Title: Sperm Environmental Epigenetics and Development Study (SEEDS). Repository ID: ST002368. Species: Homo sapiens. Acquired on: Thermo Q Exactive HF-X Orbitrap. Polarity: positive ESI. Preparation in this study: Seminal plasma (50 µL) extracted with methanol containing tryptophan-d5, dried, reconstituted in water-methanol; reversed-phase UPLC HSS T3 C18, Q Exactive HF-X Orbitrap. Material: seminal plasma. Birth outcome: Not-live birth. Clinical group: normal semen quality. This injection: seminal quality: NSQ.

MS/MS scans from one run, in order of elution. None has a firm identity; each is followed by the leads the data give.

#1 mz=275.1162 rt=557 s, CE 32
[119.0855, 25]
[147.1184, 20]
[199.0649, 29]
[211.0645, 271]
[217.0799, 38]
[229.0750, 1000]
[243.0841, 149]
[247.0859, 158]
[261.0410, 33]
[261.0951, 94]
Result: Likely metal adduct ion. Confidence 0.67. The spectrum may be mixed.

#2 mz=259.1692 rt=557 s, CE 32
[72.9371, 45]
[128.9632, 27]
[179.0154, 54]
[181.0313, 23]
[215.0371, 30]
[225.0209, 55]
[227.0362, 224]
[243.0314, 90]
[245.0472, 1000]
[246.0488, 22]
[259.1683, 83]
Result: Composition C17H23O2+; not identified further. A better scan would help confirm this. Much of the strong signal is not assigned to this ion. The spectrum may be mixed.

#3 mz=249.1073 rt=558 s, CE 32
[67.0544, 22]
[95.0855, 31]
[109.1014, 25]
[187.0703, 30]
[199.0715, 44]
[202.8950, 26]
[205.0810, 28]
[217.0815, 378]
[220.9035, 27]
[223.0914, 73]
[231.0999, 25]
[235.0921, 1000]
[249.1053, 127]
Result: Tentative composition C8H14N6NaO2+. Another ion of the same compound would help confirm this. Confidence 0.73.
Peak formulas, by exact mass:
- m/z 249.1053 C8H14N6NaO2+ precursor
- m/z 235.0921 C7H12N6NaO2+ (loss of CH2)
- m/z 223.0914 C6H12N6NaO2+ (loss of C2H2)
- m/z 217.0815 C7H10N6NaO+ (loss of CH4O)

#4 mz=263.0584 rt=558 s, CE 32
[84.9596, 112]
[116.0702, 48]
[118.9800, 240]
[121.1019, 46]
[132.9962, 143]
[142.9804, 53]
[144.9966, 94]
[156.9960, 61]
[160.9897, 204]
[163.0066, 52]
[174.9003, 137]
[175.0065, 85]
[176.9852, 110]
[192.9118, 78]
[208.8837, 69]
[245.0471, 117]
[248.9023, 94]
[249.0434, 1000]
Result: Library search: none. Candidate ion formulas, none certain: C10H15O6S+ (score 0.43, explains 53%). Precursor loses H2O to 245.0471.

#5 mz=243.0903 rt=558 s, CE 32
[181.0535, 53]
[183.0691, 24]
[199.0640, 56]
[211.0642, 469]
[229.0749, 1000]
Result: Likely metal adduct ion. Confidence 0.89.

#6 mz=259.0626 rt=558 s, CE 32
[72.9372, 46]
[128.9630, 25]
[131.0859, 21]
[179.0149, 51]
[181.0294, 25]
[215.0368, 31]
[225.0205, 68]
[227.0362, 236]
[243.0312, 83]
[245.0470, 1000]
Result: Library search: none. Candidate ion formulas, none certain: C10H12N4NaOS+ (score 0.10, explains 63%). Precursor loses CH4O to 227.0362.

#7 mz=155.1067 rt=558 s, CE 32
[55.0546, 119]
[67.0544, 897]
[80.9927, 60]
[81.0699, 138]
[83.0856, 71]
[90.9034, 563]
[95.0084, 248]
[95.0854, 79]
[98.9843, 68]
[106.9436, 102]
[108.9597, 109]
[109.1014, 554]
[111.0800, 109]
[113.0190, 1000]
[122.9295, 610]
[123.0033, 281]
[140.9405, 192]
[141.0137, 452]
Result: Composition C9H15O2+; not identified further. A better scan would help confirm this. Much of the strong signal is not assigned to this ion. The spectrum may be mixed.

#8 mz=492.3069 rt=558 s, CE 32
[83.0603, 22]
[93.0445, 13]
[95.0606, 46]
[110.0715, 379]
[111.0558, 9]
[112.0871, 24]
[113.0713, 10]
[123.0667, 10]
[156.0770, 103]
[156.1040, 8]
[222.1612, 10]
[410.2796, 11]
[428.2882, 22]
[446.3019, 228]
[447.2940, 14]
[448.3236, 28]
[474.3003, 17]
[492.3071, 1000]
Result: C26H42N3O6+; most likely C26H41N3O6 as [M+H]+. No structure assigned. Likely class: Carboxylic acids and derivatives. Confidence 0.81.
Peak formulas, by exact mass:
- m/z 492.3071 C26H42N3O6+ precursor
- m/z 446.3019 C25H40N3O4+ (loss of CH2O2)
- m/z 156.0770 C6H10N3O2+
- m/z 112.0871 C5H10N3+
- m/z 110.0715 C5H8N3+
- m/z 95.0606 C5H7N2+
- m/z 83.0603 C4H7N2+
Ranked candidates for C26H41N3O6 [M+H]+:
- CCCCCC(O)C=CC1C(O)CC(=O)C1CCCCCCC(=O)NC(Cc1cnc[nH]1)C(=O)O (in silico), p=0.13
- CCCCCC(O)C=CC1C2CC(OO2)C1CCCCCCC(=O)NC(Cc1cnc[nH]1)C(=O)O (in silico), p=0.03
- something else, p=0.84

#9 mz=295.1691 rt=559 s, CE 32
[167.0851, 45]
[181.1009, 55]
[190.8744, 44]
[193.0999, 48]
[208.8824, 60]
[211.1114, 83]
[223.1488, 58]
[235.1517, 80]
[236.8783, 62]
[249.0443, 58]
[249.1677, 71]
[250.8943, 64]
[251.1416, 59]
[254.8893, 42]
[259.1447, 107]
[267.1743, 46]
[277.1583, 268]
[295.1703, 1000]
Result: Composition C20H23O2+; not identified further. May be an in-source fragment.

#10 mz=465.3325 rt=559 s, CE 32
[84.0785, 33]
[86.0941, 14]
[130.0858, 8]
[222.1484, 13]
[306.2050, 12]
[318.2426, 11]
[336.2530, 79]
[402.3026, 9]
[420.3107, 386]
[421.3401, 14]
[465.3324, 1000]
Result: Tentative composition C26H45N2O5+. Confidence 0.83.
Peak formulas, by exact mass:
- m/z 465.3324 C26H45N2O5+ precursor
- m/z 420.3107 C25H42NO4+ (loss of CH3NO)
- m/z 336.2530 C20H34NO3+

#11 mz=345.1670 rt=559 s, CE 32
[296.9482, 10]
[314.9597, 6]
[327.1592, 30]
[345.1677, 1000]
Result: Composition C18H26NaO5+; not identified further. A better scan would help confirm this.

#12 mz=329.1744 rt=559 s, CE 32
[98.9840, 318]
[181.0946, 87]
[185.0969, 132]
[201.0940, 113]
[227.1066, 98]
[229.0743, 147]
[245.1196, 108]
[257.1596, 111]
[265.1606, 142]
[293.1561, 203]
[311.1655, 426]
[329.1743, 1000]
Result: Tentative composition C20H25O4+.

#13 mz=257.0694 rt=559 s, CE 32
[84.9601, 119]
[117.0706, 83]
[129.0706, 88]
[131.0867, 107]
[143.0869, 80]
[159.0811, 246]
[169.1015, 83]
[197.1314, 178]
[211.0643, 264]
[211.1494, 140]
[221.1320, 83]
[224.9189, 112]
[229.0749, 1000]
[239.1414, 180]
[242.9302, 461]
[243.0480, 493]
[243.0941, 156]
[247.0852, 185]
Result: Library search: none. No formula scored well. Precursor loses CO to 229.0749. Small ions: 117.0706 C9H9+. The spectrum may be mixed.

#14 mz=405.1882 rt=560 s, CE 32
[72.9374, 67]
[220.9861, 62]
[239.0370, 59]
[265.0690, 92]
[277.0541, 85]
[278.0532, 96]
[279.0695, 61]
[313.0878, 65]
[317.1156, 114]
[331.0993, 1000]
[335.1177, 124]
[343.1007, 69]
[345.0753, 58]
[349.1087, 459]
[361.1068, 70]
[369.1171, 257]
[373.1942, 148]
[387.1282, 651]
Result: Tentative composition C20H30NaO7+. A better scan would help confirm this. Much of the strong signal is not assigned to this ion. The spectrum may be mixed.

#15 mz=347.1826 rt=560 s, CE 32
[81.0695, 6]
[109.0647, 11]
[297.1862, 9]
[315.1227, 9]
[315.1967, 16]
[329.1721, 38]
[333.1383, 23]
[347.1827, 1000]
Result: Tentative composition C18H28NaO5+. A better scan would help confirm this.

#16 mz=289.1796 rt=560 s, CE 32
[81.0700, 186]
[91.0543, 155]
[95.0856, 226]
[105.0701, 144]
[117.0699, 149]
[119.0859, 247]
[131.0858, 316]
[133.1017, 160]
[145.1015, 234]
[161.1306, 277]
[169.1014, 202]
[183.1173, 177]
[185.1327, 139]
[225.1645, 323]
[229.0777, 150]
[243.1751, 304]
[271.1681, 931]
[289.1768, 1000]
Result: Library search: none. No formula scored well. Precursor loses H2O to 271.1681, CH2O2 to 243.1751, CH2O2 + H2O to 225.1645. Small ions: 169.1014 C13H13+, 145.1015 C11H13+, 133.1017 C10H13+, 131.0858 C10H11+, 119.0859 C9H11+, 117.0699 C9H9+, 105.0701 C8H9+, 95.0856 C7H11+, 91.0543 C7H7+, 81.0700 C6H9+.

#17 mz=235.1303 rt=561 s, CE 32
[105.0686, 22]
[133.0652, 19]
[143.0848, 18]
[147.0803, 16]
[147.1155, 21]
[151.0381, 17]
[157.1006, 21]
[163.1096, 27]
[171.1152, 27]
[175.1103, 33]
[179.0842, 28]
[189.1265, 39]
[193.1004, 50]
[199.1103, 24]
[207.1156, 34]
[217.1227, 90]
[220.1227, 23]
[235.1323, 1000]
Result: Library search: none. No formula scored well. Precursor loses 2 H2O to 199.1103, C2H4O2 to 175.1103, CH2O2 + H2O to 171.1152.

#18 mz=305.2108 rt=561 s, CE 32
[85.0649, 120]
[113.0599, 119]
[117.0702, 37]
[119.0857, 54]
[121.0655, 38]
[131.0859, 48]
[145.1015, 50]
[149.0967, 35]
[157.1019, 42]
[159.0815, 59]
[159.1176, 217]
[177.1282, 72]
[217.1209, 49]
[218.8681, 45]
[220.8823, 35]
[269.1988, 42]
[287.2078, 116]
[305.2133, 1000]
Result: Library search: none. No formula scored well. Small ions: 157.1019 C12H13+, 149.0967 C10H13O+, 145.1015 C11H13+, 131.0859 C10H11+, 121.0655 C8H9O+, 119.0857 C9H11+, 117.0702 C9H9+, 113.0599 C6H9O2+, 85.0649 C5H9O+.

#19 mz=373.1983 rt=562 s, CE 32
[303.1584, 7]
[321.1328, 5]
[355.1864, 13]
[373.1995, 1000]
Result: C20H30NaO5+; most likely C20H30O5 as [M+Na]+. No structure assigned.

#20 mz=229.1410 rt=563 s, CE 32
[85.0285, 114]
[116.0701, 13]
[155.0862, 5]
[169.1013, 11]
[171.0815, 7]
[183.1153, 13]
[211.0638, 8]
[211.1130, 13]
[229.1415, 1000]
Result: Tentative composition C16H19O+. The selected precursor is its M+2 isotope peak.

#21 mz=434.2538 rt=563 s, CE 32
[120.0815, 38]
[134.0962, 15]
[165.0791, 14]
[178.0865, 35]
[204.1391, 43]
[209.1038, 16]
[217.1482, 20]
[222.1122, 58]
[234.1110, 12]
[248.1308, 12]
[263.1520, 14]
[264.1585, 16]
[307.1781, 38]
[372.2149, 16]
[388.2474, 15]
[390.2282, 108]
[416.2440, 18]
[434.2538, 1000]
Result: Tentative composition C24H36NO6+. Confidence 0.76.
Peak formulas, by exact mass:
- m/z 434.2538 C24H36NO6+ precursor
- m/z 416.2440 C24H34NO5+ (loss of H2O)
- m/z 390.2282 C22H32NO5+ (loss of C2H4O)
- m/z 388.2474 C23H34NO4+ (loss of CH2O2)
- m/z 307.1781 C17H25NO4+•
- m/z 263.1520 C15H21NO3+•
- m/z 222.1122 C12H16NO3+
- m/z 204.1391 C13H18NO+
- m/z 178.0865 C10H12NO2+
- m/z 165.0791 C9H11NO2+•
- m/z 134.0962 C9H12N+
- m/z 120.0815 C8H10N+

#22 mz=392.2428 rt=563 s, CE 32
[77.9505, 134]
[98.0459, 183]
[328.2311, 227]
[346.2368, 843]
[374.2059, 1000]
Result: Tentative composition C22H34NO5+. A better scan would help confirm this. The spectrum may be mixed.

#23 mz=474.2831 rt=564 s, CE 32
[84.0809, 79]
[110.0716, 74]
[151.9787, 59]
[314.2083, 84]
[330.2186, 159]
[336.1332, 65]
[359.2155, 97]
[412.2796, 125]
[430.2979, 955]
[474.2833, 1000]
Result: Composition C25H41NNaO6+; not identified further. Another ion of the same compound would help confirm this.

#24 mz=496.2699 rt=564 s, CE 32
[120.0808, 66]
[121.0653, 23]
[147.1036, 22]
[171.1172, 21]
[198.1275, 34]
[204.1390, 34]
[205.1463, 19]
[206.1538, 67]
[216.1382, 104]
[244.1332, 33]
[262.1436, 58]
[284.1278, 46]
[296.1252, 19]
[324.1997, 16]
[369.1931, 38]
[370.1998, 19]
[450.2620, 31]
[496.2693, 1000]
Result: Tentative composition C29H38NO6+. Confidence 0.81.
Peak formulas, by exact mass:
- m/z 496.2693 C29H38NO6+ precursor
- m/z 369.1931 C22H27NO4+•
- m/z 296.1252 C15H20O6+•
- m/z 284.1278 C17H18NO3+
- m/z 262.1436 C15H20NO3+
- m/z 244.1332 C15H18NO2+
- m/z 216.1382 C14H18NO+
- m/z 206.1538 C13H20NO+
- m/z 205.1463 C13H19NO+•
- m/z 204.1390 C13H18NO+
- m/z 198.1275 C14H16N+
- m/z 171.1172 C13H15+
- m/z 147.1036 C10H13N+•
- m/z 121.0653 C8H9O+
- m/z 120.0808 C8H10N+

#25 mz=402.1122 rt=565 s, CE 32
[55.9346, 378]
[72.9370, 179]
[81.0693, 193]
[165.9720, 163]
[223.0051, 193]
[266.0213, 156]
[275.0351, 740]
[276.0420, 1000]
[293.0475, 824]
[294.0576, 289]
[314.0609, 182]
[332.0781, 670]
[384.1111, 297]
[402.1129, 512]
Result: Reads as iron adduct ion (FeC18H24N3O4+). Confidence 0.65.
